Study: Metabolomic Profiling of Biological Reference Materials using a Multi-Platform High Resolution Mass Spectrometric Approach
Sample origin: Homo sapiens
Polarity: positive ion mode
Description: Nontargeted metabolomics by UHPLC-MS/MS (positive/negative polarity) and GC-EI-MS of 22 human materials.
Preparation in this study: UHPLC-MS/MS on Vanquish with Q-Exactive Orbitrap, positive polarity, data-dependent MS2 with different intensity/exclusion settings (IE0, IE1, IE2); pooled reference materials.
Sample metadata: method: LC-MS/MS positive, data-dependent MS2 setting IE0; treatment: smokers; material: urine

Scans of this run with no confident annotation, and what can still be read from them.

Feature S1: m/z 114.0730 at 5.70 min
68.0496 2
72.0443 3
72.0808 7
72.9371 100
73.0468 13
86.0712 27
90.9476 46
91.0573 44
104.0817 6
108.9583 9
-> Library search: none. Formula: undetermined.

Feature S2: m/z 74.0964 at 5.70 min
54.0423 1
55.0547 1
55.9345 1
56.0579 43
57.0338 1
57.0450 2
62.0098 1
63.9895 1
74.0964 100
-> Ion formula C4H12N+; adduct and structure open.

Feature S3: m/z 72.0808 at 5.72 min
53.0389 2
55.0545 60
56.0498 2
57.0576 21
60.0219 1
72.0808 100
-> Ion formula C4H10N+; adduct and structure open. Possibly formed in the source.

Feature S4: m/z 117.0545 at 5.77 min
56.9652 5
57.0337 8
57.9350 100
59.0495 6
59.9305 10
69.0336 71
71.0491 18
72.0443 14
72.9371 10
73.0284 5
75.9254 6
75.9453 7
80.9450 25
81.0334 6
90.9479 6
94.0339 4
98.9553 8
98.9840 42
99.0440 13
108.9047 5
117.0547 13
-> Assigned ions: 99.0440 C5H7O2+, 81.0334 C5H5O+, 71.0491 C4H7O+, 69.0336 C4H5O+, 59.0495 C3H7O+, 57.0337 C3H5O+. Likely formula C5H8O3 ([M+H]+, ion C5H9O3+).

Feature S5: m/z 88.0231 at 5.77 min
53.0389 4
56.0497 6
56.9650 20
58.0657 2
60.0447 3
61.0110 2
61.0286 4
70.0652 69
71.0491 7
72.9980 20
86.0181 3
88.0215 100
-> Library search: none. Formula: undetermined. By mass alone: 56.0497 C3H6N+.

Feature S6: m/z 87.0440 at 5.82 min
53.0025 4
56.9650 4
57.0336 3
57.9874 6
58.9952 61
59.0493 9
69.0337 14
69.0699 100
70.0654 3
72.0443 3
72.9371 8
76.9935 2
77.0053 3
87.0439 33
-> Likely formula C4H6O2 ([M+H]+, ion C4H7O2+). Some main peaks are unassigned, so the spectrum may be mixed.

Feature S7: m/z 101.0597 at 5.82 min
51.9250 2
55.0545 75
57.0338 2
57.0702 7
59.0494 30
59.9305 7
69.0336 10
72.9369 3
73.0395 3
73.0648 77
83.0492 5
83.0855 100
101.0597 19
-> Likely formula C5H8O2 ([M+H]+, ion C5H9O2+).
Structure candidates for C5H8O2 [M+H]+, most likely first: Methyl methacrylate, C=C(C)C(=O)OC, p=26%; Tiglic acid, CC=C(C)C(=O)O, p=5%; other, p=69%

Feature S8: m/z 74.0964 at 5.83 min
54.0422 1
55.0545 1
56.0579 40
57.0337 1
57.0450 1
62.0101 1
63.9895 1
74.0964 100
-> Ion formula C4H12N+; adduct and structure open.

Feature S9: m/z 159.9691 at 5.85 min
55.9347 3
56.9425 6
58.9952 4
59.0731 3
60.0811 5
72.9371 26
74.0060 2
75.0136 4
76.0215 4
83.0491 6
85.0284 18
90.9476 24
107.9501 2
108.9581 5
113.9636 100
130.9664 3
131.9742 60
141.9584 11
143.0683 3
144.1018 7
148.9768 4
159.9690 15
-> Reads as inorganic or metal-containing ion.

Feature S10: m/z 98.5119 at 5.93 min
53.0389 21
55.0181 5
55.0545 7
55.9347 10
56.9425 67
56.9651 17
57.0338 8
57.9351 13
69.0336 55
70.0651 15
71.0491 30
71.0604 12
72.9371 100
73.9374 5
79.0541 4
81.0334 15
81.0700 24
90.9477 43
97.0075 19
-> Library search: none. Formula: undetermined.

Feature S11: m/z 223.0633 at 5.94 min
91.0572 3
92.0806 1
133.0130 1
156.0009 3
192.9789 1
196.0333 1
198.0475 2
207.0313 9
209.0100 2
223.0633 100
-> Reads as siloxane background ion.

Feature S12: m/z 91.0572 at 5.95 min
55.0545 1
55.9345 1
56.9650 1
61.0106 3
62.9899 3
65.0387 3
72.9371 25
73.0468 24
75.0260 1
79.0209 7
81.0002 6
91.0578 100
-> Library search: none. Formula: undetermined. Mass differences fit H2O to 73.0468.

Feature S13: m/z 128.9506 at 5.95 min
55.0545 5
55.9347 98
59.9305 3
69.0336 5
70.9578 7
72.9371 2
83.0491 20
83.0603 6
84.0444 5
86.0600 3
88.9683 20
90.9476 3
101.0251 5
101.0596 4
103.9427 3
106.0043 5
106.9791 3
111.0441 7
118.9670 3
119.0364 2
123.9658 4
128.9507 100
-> Reads as inorganic or metal-containing ion.

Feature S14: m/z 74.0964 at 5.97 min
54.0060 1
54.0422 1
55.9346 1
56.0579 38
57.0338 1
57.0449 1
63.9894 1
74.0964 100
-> Ion formula C4H12N+; adduct and structure open.

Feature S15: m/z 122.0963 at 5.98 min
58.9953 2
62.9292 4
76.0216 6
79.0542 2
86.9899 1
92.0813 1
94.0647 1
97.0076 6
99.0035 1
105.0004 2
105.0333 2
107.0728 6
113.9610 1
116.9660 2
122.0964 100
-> Likely formula C8H11N ([M+H]+, ion C8H12N+).

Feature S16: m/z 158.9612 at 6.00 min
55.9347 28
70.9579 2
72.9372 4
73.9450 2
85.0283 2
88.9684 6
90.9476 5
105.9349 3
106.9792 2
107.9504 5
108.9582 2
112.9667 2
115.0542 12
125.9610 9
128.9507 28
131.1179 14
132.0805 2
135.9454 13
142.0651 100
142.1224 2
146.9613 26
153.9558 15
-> Reads as inorganic or metal-containing ion.

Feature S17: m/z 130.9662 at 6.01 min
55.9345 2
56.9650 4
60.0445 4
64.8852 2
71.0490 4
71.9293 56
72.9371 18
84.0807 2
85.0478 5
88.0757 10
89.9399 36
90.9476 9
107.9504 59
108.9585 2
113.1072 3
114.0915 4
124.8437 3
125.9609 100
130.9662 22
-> Reads as inorganic or metal-containing ion.

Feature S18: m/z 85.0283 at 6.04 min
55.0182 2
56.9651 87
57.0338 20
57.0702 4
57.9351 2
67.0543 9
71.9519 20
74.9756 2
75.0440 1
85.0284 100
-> Likely formula C4H4O2 ([M+H]+, ion C4H5O2+).

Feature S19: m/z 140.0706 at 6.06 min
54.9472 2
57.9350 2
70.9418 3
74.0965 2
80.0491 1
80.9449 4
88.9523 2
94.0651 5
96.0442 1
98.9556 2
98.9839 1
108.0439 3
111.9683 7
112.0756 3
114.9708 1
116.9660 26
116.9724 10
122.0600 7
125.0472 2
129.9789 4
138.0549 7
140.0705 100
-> Ion formula C7H10NO2+; adduct and structure open.

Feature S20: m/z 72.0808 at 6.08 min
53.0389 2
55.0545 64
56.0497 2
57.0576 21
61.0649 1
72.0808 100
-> Ion formula C4H10N+; adduct and structure open.

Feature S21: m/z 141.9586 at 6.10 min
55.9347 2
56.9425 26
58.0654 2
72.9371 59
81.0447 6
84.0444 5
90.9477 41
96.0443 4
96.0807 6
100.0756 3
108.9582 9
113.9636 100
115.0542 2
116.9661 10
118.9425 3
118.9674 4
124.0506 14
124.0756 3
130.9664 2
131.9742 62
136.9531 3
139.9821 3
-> Reads as inorganic or metal-containing ion.

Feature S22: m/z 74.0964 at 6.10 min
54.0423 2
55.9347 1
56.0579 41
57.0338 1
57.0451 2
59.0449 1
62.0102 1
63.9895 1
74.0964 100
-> Ion formula C4H12N+; adduct and structure open.
